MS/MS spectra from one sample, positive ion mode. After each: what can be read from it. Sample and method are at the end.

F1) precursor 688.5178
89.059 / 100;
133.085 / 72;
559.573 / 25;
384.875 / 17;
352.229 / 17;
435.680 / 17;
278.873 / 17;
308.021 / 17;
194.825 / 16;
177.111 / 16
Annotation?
Tentatively CCCCCCCCCCCCOCCOCCOCCOCCOCCOCCOCCOCCOCCOCCOCCO or a related isomer (C34H70O12, [M+NH4]+). tR 10.1 min.

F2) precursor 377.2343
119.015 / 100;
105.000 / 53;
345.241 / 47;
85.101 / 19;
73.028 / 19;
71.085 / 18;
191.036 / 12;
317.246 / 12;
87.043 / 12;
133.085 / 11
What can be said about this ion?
Likely formula C19H36O5S ([M+H]+, ion C19H37O5S+). tR 10.2 min.
Peaks:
- 71.085 C5H11+
- 73.028 C3H5O2+
- 85.101 C6H13+
- 87.043 C4H7O2+
- 105.000 C3H5O2S+
- 119.015 C4H7O2S+
- 191.036 C7H11O4S+ loss of C12H26O

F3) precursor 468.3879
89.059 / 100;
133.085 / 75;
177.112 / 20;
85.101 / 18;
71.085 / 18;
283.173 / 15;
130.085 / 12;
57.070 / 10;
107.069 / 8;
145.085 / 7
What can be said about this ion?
Tentatively Hexaethylene glycol monododecyl ether, CCCCCCCCCCCCOCCOCCOCCOCCOCCOCCO or a related isomer (C24H50O7, [M+NH4]+). tR 10.3 min.
Structure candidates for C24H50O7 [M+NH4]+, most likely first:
- Hexaethylene glycol monododecyl ether, CCCCCCCCCCCCOCCOCCOCCOCCOCCOCCO, p=0.46
- other, p=0.54
Peaks:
- 57.070 C4H9+
- 71.085 C5H11+
- 85.101 C6H13+
- 107.069 C4H11O3+
- 145.085 C7H13O3+
- 283.173 C12H27O7+ loss of C12H27N

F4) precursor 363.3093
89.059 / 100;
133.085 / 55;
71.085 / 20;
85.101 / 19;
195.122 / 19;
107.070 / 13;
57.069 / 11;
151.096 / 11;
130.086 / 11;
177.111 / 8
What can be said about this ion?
Tentatively 3,6,9,12-Tetraoxatetracosan-1-ol, CCCCCCCCCCCCOCCOCCOCCOCCO or a related isomer (C20H42O5, [M+H]+). Likely class: Organooxygen compounds. tR 10.3 min.
Structure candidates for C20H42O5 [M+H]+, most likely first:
- 3,6,9,12-Tetraoxatetracosan-1-ol, CCCCCCCCCCCCOCCOCCOCCOCCO, p=0.64
- other, p=0.36
Peaks:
- 57.069 C4H9+
- 71.085 C5H11+
- 85.101 C6H13+
- 107.070 C4H11O3+
- 151.096 C6H15O4+
- 195.122 C8H19O5+ loss of C12H24

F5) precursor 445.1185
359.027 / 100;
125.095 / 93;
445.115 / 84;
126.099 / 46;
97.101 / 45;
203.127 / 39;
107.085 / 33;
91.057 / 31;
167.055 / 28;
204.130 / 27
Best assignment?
Tentative composition C20H26KN2O5S+. This scan alone may not settle the call. tR 10.3 min.
Peaks:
- 91.057 C4H11S+
- 97.101 C7H13+
- 107.085 C8H11+
- 125.095 C8H13O+
- 203.127 C10H19O4+
- 445.115 C20H26KN2O5S+ (precursor)

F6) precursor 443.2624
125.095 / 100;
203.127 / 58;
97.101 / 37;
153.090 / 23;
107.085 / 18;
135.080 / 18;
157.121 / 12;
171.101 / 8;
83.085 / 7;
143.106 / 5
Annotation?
Likely formula C23H38O8 ([M+H]+, ion C23H39O8+). tR 10.4 min.
Peaks:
- 83.085 C6H11+
- 97.101 C7H13+
- 107.085 C8H11+
- 125.095 C8H13O+
- 135.080 C9H11O+
- 143.106 C8H15O2+
- 153.090 C9H13O2+
- 157.121 C9H17O2+
- 171.101 C9H15O3+
- 203.127 C10H19O4+

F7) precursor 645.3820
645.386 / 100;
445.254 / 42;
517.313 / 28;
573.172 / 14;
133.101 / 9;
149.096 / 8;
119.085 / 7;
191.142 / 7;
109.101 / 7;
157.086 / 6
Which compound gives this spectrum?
Small ions: 149.096 C10H13O+, 133.101 C10H13+, 119.085 C9H11+, 109.101 C8H13+. No formula scored well. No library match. tR 10.4 min.

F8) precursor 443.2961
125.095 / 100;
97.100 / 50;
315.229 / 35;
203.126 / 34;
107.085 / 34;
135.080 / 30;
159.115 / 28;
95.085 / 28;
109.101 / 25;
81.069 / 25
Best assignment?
Tentative composition C22H44NaO7+. This ion alone may not settle the call. tR 10.4 min.
Peaks:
- 81.069 C6H9+
- 95.085 C7H11+
- 97.100 C7H13+
- 107.085 C8H11+
- 109.101 C8H13+
- 125.095 C8H13O+
- 135.080 C9H11O+
- 159.115 C12H15+
- 203.126 C10H19O4+

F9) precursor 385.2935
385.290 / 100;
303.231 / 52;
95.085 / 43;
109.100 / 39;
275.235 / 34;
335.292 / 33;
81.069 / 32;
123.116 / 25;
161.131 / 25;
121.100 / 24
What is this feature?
Ranked ion formulas (unconfirmed): C22H41O5+ (83% of fragment height). If right, neutral C22H40O5, [M+H]+. If C22H41O5+: assigned ions: 303.231 C20H31O2+, 275.235 C19H31O+, 161.131 C12H17+, 123.116 C9H15+, 121.100 C9H13+, 109.100 C8H13+, 95.085 C7H11+, 81.069 C6H9+. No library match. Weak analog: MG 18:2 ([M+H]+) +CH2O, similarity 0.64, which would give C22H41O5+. tR 10.5 min.

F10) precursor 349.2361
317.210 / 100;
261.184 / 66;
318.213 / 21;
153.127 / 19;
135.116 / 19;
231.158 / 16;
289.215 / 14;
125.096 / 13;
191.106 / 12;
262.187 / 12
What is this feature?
Likely formula C21H32O4 ([M+H]+, ion C21H33O4+). tR 10.5 min.
Peaks:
- 125.096 C8H13O+
- 135.116 C10H15+
- 153.127 C10H17O+ loss of C11H16O3
- 191.106 C12H15O2+ loss of C9H18O2
- 231.158 C12H23O4+ loss of C9H10
- 261.184 C17H25O2+ loss of C4H8O2
- 289.215 C19H29O2+ loss of C2H4O2
- 317.210 C20H29O3+ loss of CH4O

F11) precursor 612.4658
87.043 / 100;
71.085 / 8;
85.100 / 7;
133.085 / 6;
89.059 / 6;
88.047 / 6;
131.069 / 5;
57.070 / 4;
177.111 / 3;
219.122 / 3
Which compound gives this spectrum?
Tentatively CCCCCCCCCCCCCOCCOCCOCCOCCOCCOCCOCCOCCOC(C)=O or a related isomer (C31H62O10, [M+NH4]+). tR 10.5 min.
Structure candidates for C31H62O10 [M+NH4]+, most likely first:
- CCCCCCCCCCCCCOCCOCCOCCOCCOCCOCCOCCOCCOC(C)=O, p=0.57
- other, p=0.43
Peaks:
- 71.085 C5H11+
- 85.100 C6H13+
- 87.043 C4H7O2+
- 89.059 C4H9O2+
- 131.069 C6H11O3+
- 133.085 C6H13O3+

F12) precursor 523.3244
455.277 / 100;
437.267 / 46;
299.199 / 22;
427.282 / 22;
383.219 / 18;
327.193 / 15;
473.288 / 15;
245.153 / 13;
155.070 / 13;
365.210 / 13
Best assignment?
Likely formula C29H46O8 ([M+H]+, ion C29H47O8+). tR 10.6 min.
Peaks:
- 155.070 C8H11O3+
- 245.153 C16H21O2+
- 299.199 C20H27O2+
- 427.282 C27H39O4+ loss of C2H8O4
- 437.267 C28H37O4+ loss of CH10O4
- 455.277 C28H39O5+ loss of CH8O3
- 473.288 C28H41O6+ loss of CH6O2

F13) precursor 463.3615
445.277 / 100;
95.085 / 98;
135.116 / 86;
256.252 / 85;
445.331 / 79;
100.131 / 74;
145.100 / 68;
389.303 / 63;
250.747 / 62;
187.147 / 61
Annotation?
Tentative composition C25H51O7+. This scan alone may not settle the call. tR 10.7 min.

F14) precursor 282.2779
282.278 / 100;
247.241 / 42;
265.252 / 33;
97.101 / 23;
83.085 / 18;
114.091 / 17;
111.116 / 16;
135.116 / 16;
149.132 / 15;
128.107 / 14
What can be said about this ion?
Tentatively the lipid FA 18:1 amide (C18H35NO, [M+H]+). tR 10.7 min.
Peaks:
- 83.085 C6H11+ loss of C12H25NO
- 97.101 C7H13+ loss of C11H23NO
- 111.116 C8H15+ loss of C10H21NO
- 114.091 C6H12NO+ loss of C12H24
- 128.107 C7H14NO+ loss of C11H22
- 135.116 C10H15+ loss of C8H21NO
- 149.132 C11H17+ loss of C7H19NO
- 247.241 C18H31+ loss of H2O + NH3
- 265.252 C18H33O+ loss of NH3
- 282.278 C18H36NO+ (precursor)

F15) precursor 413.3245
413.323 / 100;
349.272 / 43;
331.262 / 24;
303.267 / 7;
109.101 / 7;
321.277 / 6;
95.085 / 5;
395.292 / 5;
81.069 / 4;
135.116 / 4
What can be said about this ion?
Ranked ion formulas (unconfirmed): C24H45O5+ (92% of fragment height). If right, neutral C24H44O5, [M+H]+. If C24H45O5+: fragment formulas: 349.272 C22H37O3+, 331.262 C22H35O2+, 321.277 C21H37O2+, 303.267 C21H35O+, 135.116 C10H15+, 109.101 C8H13+, 95.085 C7H11+, 81.069 C6H9+. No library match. tR 10.8 min.

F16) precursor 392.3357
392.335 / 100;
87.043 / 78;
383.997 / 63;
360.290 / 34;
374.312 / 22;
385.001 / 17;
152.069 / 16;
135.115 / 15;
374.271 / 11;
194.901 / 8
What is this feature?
Ion formula C21H46NO5+; adduct and structure open. This scan alone may not settle the call. tR 10.8 min.

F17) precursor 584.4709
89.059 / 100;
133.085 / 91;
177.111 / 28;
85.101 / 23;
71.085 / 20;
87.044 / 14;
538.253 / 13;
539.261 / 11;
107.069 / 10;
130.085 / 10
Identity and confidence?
Tentatively CCCCCCCCCCCCCCOCCOCCOCCOCCOCCOCCOCCOCCO or a related isomer (C30H62O9, [M+NH4]+). tR 10.8 min.
Structure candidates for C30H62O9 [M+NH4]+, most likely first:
- CCCCCCCCCCCCCCOCCOCCOCCOCCOCCOCCOCCOCCO, p=0.58
- other, p=0.42
Peaks:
- 71.085 C5H11+
- 85.101 C6H13+
- 87.044 C4H7O2+
- 89.059 C4H9O2+
- 107.069 C4H11O3+
- 133.085 C6H13O3+
- 177.111 C8H17O4+

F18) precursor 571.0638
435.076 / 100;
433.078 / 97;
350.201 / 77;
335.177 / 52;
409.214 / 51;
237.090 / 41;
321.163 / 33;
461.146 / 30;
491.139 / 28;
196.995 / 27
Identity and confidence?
No formula scored well. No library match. tR 10.9 min.

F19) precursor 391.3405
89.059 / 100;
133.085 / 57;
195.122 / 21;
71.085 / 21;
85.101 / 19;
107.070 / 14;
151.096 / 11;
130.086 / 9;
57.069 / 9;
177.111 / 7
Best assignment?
Tentatively 2-[2-[2-(2-tetradecoxyethoxy)ethoxy]ethoxy]ethanol, CCCCCCCCCCCCCCOCCOCCOCCOCCO or a related isomer (C22H46O5, [M+H]+). tR 10.9 min.
Structure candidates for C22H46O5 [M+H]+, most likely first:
- 2-[2-[2-(2-tetradecoxyethoxy)ethoxy]ethoxy]ethanol, CCCCCCCCCCCCCCOCCOCCOCCOCCO, p=0.64
- other, p=0.36
Peaks:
- 57.069 C4H9+
- 71.085 C5H11+
- 85.101 C6H13+
- 107.070 C4H11O3+
- 151.096 C6H15O4+
- 195.122 C8H19O5+ loss of C14H28

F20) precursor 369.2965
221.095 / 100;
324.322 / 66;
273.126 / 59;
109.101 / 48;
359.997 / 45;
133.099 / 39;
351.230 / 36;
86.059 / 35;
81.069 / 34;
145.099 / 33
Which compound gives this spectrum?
Tentative composition C20H42NaO4+. This ion alone may not settle the call. tR 10.9 min.

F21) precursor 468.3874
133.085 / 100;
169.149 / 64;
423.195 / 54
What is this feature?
Likely formula C24H50O7 ([M+NH4]+, ion C24H54NO7+). tR 11.0 min.

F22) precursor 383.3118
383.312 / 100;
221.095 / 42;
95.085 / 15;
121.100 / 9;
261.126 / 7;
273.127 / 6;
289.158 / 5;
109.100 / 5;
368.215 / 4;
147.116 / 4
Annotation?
Tentative composition C21H44NaO4+. May be an in-source fragment. tR 11.2 min.

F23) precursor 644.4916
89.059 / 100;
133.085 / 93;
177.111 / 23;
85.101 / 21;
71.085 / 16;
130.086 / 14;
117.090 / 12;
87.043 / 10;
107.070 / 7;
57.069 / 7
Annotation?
Tentatively CCCCCCCCCCCCOCCOCCOCCOCCOCCOCCOCCOCCOCCOCCO or a related isomer (C32H66O11, [M+NH4]+). Likely class: Organooxygen compounds. tR 11.2 min.
Structure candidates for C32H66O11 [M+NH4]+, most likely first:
- CCCCCCCCCCCCOCCOCCOCCOCCOCCOCCOCCOCCOCCOCCO, p=0.32
- other, p=0.68
Peaks:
- 57.069 C4H9+
- 71.085 C5H11+
- 85.101 C6H13+
- 87.043 C4H7O2+
- 89.059 C4H9O2+
- 107.070 C4H11O3+
- 117.090 C6H13O2+
- 133.085 C6H13O3+
- 177.111 C8H17O4+

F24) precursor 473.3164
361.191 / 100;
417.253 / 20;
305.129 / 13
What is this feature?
Tentative composition C29H46O3P+. tR 11.4 min.
Structure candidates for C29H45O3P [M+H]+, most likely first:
- CC(C)(C)c1ccc(OP(C)(=O)Oc2ccc(C(C)(C)C)cc2C(C)(C)C)c(C(C)(C)C)c1, p=0.30
- bis(2,4-ditert-butylphenyl) methyl phosphite, COP(Oc1ccc(C(C)(C)C)cc1C(C)(C)C)Oc1ccc(C(C)(C)C)cc1C(C)(C)C, p=0.11
- Cc1cc(C(C)(C)C)c(OP(O)Oc2ccc(C(C)(C)C)cc2C(C)(C)C)c(C(C)(C)C)c1, p=0.04
- Cc1cc(C(C)(C)C)cc(C(C)(C)C)c1OP(O)Oc1ccc(C(C)(C)C)cc1C(C)(C)C, p=0.03
- other, p=0.52
Peaks:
- 305.129 C17H22O3P+ loss of C12H24
- 361.191 C21H30O3P+ loss of C8H16
- 417.253 C25H38O3P+ loss of C4H8

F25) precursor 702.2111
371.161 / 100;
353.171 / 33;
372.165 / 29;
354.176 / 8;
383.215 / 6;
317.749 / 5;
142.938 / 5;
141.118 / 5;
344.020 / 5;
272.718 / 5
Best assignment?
Likely siloxane background ion. This scan alone may not settle the call. tR 11.5 min.

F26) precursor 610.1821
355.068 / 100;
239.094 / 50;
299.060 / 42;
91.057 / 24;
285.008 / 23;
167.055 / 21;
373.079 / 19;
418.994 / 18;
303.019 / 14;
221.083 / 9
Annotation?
Likely siloxane background ion. tR 11.6 min.

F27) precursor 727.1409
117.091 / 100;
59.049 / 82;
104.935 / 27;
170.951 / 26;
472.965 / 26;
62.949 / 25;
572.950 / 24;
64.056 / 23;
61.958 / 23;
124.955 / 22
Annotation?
Likely siloxane background ion. This scan alone may not settle the call. tR 11.7 min.

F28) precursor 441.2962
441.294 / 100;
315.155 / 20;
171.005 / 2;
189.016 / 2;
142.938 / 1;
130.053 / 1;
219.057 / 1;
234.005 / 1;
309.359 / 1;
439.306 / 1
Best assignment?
Tentatively Diisononyl phthalate, CC(C)CCCCCCOC(=O)c1ccccc1C(=O)OCCCCCCC(C)C or a related isomer (C26H42O4, [M+Na]+). This scan alone may not settle the call. tR 11.8 min.
Structure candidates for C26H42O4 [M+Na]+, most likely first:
- Diisononyl phthalate, CC(C)CCCCCCOC(=O)c1ccccc1C(=O)OCCCCCCC(C)C, p=0.46
- Bis(3,5,5-trimethylhexyl) phthalate, CC(CCOC(=O)c1ccccc1C(=O)OCCC(C)CC(C)(C)C)CC(C)(C)C, p=0.11
- bis(2,4-dimethylheptyl) benzene-1,2-dicarboxylate, CCCC(C)CC(C)COC(=O)c1ccccc1C(=O)OCC(C)CC(C)CCC, p=0.07
- Dinonyl phthalate, CCCCCCCCCOC(=O)c1ccccc1C(=O)OCCCCCCCCC, p=0.05
- Di(2,6-dimethyl-4-heptyl) phthalate, CC(C)CC(CC(C)C)OC(=O)c1ccccc1C(=O)OC(CC(C)C)CC(C)C, p=0.04
- other, p=0.27
Peaks:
- 189.016 C8H6NaO4+
- 315.155 C17H24NaO4+ loss of C9H18
- 441.294 C26H42NaO4+ (precursor)

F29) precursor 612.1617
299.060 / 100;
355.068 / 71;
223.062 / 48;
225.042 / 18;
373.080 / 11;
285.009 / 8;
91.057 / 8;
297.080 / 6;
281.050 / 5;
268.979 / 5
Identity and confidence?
Likely siloxane background ion. tR 11.9 min.

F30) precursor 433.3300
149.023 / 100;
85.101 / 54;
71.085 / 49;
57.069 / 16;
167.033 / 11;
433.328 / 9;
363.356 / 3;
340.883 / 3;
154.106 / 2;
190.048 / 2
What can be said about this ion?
Likely formula C27H44O4 ([M+H]+, ion C27H45O4+). Likely class: Benzene and substituted derivatives. tR 11.9 min.
Structure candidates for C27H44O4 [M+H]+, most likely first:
- CC(C)CCCCCCCOC(=O)c1ccccc1C(=O)OCCCCCCC(C)C, p=0.14
- 2-O-decyl 1-O-nonyl benzene-1,2-dicarboxylate, CCCCCCCCCCOC(=O)c1ccccc1C(=O)OCCCCCCCCC, p=0.09
- other, p=0.77
Peaks:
- 57.069 C4H9+
- 71.085 C5H11+
- 85.101 C6H13+
- 149.023 C8H5O3+
- 167.033 C8H7O4+
- 433.328 C27H45O4+ (precursor)

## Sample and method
MS platform: Q Exactive
Study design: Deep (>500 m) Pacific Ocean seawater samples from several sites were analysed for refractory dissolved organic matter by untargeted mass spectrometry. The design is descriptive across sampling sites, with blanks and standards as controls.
Run type: standard
Title: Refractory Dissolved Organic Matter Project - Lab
